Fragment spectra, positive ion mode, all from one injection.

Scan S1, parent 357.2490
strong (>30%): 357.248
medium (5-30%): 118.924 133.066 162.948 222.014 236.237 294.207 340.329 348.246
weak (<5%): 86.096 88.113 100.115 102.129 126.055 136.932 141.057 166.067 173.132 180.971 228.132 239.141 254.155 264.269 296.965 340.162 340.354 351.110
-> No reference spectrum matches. No confident formula. By mass alone: 102.129 C6H16N+, 86.096 C5H12N+. Retention time: 304 s.

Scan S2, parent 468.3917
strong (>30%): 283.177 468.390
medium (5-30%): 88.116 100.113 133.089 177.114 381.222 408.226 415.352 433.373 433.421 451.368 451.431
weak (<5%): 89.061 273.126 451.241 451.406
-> Ion formula C24H54NO7+; adduct and structure open. A better scan would help confirm this. Retention time: 302 s.

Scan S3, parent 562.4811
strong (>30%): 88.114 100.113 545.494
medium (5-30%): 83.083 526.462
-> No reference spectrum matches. No confident formula. Mass differences fit 2 H2O to 526.462. By mass alone: 100.113 C6H14N+. Retention time: 302 s.

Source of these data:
Organism: Homo sapiens
Material: plasma
Treatment: peak exercise
Clinical group: healthy control
Method: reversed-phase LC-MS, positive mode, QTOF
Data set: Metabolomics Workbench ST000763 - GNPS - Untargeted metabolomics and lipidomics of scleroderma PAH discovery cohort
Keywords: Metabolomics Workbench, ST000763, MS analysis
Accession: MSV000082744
